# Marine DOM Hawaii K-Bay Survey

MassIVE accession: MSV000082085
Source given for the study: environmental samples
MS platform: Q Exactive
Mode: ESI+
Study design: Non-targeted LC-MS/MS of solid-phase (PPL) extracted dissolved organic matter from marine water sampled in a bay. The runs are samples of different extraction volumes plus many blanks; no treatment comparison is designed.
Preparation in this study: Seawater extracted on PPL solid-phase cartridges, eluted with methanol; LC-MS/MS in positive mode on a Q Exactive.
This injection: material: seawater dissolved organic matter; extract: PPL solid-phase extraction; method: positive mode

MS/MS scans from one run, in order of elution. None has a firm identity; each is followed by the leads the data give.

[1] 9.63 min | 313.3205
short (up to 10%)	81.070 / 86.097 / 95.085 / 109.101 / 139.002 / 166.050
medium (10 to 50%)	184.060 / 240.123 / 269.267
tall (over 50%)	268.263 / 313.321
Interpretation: C19H41N2O+; most likely C19H40N2O as [M+H]+. No structure assigned.
Structure candidates for C19H40N2O [M+H]+, most likely first: N-[3-(dimethylamino)propyl]tetradecanamide, CCCCCCCCCCCCCC(=O)NCCCN(C)C (0.30); not listed (0.70)
Peaks: 313.321 = C19H41N2O+ precursor; 268.263 = C17H34NO+ loss of C2H7N

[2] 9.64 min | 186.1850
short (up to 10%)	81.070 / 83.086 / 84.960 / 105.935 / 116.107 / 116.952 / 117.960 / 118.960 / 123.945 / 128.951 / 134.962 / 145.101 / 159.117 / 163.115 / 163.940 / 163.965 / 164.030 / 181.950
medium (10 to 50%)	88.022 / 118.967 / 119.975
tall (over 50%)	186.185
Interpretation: Best ion formula, uncertain: C11H24NO+.

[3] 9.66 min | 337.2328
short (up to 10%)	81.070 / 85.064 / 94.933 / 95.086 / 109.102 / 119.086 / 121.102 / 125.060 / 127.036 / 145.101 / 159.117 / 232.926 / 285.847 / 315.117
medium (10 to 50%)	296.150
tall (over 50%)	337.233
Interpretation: Best ion formula, uncertain: C18H34NaO4+. A better scan would help confirm this.
Peaks: 337.233 = C18H34NaO4+ precursor; 159.117 = C12H15+; 145.101 = C11H13+; 127.036 = C4H8NaO3+; 125.060 = C7H9O2+; 121.102 = C9H13+; 119.086 = C9H11+; 109.102 = C8H13+; 95.086 = C7H11+; 85.064 = C5H9O+; 81.070 = C6H9+

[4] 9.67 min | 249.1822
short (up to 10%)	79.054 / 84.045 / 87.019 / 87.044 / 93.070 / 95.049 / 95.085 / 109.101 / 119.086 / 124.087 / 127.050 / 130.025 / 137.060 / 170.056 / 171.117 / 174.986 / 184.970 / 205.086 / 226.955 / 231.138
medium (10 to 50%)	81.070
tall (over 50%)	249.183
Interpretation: C14H26NaO2+; most likely C14H26O2 as [M+Na]+. No structure assigned. Another ion of the same compound would help confirm this.
Peaks: 249.183 = C14H26NaO2+ precursor; 119.086 = C9H11+; 109.101 = C8H13+; 95.085 = C7H11+; 93.070 = C7H9+; 87.044 = C4H7O2+; 81.070 = C6H9+; 79.054 = C6H7+

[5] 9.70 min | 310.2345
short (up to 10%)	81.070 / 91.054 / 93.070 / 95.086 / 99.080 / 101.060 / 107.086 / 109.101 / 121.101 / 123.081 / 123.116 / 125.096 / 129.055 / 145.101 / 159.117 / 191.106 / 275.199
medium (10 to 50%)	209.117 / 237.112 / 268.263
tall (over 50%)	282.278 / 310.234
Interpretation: Ion formula C16H33NNaO3+; adduct and structure open. Another ion of the same compound would help confirm this. Much of the strong signal is not assigned to this ion.

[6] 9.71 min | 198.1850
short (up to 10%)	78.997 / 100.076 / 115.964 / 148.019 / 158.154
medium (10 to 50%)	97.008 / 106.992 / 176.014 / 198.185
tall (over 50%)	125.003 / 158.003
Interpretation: Ion formula C12H24NO+; adduct and structure open. A better scan would help confirm this. Much of the strong signal is not assigned to this ion.

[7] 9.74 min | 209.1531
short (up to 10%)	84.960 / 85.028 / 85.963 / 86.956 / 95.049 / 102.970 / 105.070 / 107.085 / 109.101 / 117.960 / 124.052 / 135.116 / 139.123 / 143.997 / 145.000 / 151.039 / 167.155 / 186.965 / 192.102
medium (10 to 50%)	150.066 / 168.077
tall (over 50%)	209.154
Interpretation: Ion formula C13H21O2+; adduct and structure open. A better scan would help confirm this.

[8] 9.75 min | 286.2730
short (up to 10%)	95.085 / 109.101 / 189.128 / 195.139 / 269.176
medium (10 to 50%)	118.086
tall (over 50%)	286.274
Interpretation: C17H36NO2+; most likely C17H35NO2 as [M+H]+. No structure assigned. Class: Carboxylic acids and derivatives.
Peaks: 286.274 = C17H36NO2+ precursor; 118.086 = C5H12NO2+; 109.101 = C8H13+; 95.085 = C7H11+

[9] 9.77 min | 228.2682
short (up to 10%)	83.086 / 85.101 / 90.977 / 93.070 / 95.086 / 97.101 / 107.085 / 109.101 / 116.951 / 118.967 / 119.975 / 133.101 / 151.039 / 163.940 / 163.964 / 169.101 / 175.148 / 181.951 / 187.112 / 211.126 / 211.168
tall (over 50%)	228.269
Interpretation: Best ion formula, uncertain: C15H34N+.

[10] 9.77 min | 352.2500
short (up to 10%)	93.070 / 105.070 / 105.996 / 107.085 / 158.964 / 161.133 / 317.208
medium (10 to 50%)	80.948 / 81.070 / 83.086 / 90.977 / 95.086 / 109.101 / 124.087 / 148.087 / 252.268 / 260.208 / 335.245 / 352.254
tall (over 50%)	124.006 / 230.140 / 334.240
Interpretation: Best ion formula, uncertain: C20H34NO4+. This spectrum alone may not be enough to confirm it.

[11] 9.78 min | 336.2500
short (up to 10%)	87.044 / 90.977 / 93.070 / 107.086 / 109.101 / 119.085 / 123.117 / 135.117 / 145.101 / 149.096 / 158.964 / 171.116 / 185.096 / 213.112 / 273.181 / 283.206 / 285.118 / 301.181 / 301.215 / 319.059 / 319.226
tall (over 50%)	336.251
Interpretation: Best ion formula, uncertain: C18H35NNaO3+.
Peaks: 336.251 = C18H35NNaO3+ precursor; 319.226 = C18H32NaO3+ loss of NH3; 171.116 = C13H15+; 149.096 = C10H13O+; 145.101 = C11H13+; 135.117 = C10H15+; 123.117 = C9H15+; 119.085 = C9H11+; 109.101 = C8H13+; 107.086 = C8H11+; 93.070 = C7H9+; 87.044 = C4H7O2+

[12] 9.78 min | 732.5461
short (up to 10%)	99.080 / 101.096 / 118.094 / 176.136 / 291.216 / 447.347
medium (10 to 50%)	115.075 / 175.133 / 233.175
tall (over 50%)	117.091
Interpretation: [M+NH4]+ of C36H74O13; best candidate, uncertain: PPG (12), CC(O)COC(C)COC(C)COC(C)COC(C)COC(C)COC(C)COC(C)COC(C)COC(C)COC(C)COC(C)CO.
Structure candidates for C36H74O13 [M+NH4]+, most likely first: PPG (12), CC(O)COC(C)COC(C)COC(C)COC(C)COC(C)COC(C)COC(C)COC(C)COC(C)COC(C)COC(C)CO (0.68); OCCCOCCCOCCCOCCCOCCCOCCCOCCCOCCCOCCCOCCCOCCCOCCCO (0.05); not listed (0.27)
Peaks: 233.175 = C12H25O4+; 175.133 = C9H19O3+; 117.091 = C6H13O2+; 115.075 = C6H11O2+; 101.096 = C6H13O+; 99.080 = C6H11O+

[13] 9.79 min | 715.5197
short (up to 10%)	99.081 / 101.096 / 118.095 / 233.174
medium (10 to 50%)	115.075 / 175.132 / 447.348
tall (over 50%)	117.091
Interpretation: [M+H]+ of C36H74O13; best candidate, uncertain: PPG (12), CC(O)COC(C)COC(C)COC(C)COC(C)COC(C)COC(C)COC(C)COC(C)COC(C)COC(C)COC(C)CO.
Structure candidates for C36H74O13 [M+H]+, most likely first: PPG (12), CC(O)COC(C)COC(C)COC(C)COC(C)COC(C)COC(C)COC(C)COC(C)COC(C)COC(C)COC(C)CO (0.68); not listed (0.32)
Peaks: 233.174 = C12H25O4+; 175.132 = C9H19O3+; 117.091 = C6H13O2+; 115.075 = C6H11O2+; 101.096 = C6H13O+; 99.081 = C6H11O+

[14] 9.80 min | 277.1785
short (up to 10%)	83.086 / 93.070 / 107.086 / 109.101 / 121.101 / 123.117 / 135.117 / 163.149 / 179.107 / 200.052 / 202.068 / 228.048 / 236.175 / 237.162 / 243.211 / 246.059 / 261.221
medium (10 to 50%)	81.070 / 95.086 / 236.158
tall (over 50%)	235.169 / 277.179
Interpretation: Best ion formula, uncertain: C17H25O3+.
Peaks: 277.179 = C17H25O3+ precursor; 235.169 = C15H23O2+ loss of C2H2O; 179.107 = C11H15O2+ loss of C6H10O; 163.149 = C12H19+; 135.117 = C10H15+; 123.117 = C9H15+; 121.101 = C9H13+; 109.101 = C8H13+; 107.086 = C8H11+; 95.086 = C7H11+; 93.070 = C7H9+; 83.086 = C6H11+; 81.070 = C6H9+

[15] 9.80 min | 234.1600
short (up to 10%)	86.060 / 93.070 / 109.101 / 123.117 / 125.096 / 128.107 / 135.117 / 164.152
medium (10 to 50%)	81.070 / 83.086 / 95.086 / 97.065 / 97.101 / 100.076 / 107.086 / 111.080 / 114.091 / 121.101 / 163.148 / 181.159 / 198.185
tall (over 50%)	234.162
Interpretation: Ranked ion formulas (unconfirmed): C13H20N3O+ 0.25. Low-mass fragments fit 163.148 C12H19+, 135.117 C10H15+, 123.117 C9H15+, 121.101 C9H13+, 109.101 C8H13+, 107.086 C8H11+, 97.101 C7H13+, 95.086 C7H11+, 93.070 C7H9+, 86.060 C4H8NO+, 83.086 C6H11+, 81.070 C6H9+.

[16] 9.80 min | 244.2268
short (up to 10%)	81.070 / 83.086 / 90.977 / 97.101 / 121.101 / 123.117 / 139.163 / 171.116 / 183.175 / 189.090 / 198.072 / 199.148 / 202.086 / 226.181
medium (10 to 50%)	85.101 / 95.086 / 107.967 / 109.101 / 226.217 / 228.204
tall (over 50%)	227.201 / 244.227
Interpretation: [M+H]+ of C14H29NO2; a weak lead is N-lauroylethanolamine, CCCCCCCCCCCC(=O)NCCO or something close to it.
Structure candidates for C14H29NO2 [M+H]+, most likely first: N-lauroylethanolamine, CCCCCCCCCCCC(=O)NCCO (0.51); N-(3-hydroxypropyl)undecanamide, CCCCCCCCCCC(=O)NCCCO (0.11); 2-aminoethyl dodecanoate, CCCCCCCCCCCC(=O)OCCN (0.05); not listed (0.33)
Peaks: 244.227 = C14H30NO2+ precursor; 227.201 = C14H27O2+ loss of NH3; 226.217 = C14H28NO+ loss of H2O; 183.175 = C12H23O+ loss of C2H7NO; 109.101 = C8H13+; 97.101 = C7H13+; 95.086 = C7H11+; 85.101 = C6H13+; 83.086 = C6H11+; 81.070 = C6H9+

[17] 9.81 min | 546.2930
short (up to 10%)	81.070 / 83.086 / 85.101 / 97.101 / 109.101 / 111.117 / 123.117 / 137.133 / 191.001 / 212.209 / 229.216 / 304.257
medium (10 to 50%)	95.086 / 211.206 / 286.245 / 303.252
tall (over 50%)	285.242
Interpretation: A weak lead: SQMG 14:0, C23H44O11S, [M+NH4]+.
Peaks: 303.252 = C17H35O4+; 285.242 = C17H33O3+; 229.216 = C14H29O2+; 211.206 = C14H27O+; 123.117 = C9H15+; 111.117 = C8H15+; 109.101 = C8H13+; 97.101 = C7H13+; 95.086 = C7H11+; 85.101 = C6H13+; 83.086 = C6H11+; 81.070 = C6H9+

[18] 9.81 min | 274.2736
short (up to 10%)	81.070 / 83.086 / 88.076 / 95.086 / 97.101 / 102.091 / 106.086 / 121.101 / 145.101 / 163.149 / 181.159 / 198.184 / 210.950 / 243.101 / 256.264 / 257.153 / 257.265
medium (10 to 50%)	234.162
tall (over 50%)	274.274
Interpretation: Ion formula C16H36NO2+; adduct and structure open.

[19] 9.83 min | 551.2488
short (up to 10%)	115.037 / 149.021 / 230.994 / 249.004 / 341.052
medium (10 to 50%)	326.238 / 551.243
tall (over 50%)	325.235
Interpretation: A weak lead: SQMG 14:0, C23H44O11S, [M+Na]+.
Peaks: 325.235 = C17H34NaO4+

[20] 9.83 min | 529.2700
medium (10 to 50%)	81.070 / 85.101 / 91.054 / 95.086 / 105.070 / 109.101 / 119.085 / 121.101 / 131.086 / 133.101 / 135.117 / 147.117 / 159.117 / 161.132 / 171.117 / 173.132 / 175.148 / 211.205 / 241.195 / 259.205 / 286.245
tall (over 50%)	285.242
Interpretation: Best ion formula, uncertain: C23H45O11S+. Another ion of the same compound would help confirm this.
Peaks: 285.242 = C17H33O3+; 259.205 = C18H27O+; 241.195 = C18H25+; 211.205 = C14H27O+; 175.148 = C13H19+; 173.132 = C13H17+; 171.117 = C13H15+; 161.132 = C12H17+; 159.117 = C12H15+; 147.117 = C11H15+; 135.117 = C10H15+; 133.101 = C10H13+; 131.086 = C10H11+; 121.101 = C9H13+; 119.085 = C9H11+; 109.101 = C8H13+; 105.070 = C8H9+; 95.086 = C7H11+; 91.054 = C7H7+; 85.101 = C6H13+; 81.070 = C6H9+

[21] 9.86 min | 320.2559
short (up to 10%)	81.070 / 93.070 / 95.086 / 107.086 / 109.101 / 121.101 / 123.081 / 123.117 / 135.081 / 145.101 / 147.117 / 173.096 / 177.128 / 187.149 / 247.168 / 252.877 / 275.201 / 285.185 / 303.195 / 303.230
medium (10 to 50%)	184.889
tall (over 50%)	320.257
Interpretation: Low-mass fragments fit 123.117 C9H15+, 109.101 C8H13+, 107.086 C8H11+, 95.086 C7H11+, 93.070 C7H9+, 81.070 C6H9+.

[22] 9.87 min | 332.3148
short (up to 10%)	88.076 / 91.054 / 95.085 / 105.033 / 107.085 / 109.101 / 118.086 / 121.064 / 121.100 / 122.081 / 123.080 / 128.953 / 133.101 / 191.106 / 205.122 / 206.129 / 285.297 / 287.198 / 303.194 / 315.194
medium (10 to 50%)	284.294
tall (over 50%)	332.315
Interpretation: Low-mass fragments fit 122.081 C4H12NO3+, 118.086 C5H12NO2+, 109.101 C8H13+, 107.085 C8H11+, 95.085 C7H11+, 91.054 C7H7+, 88.076 C4H10NO+.
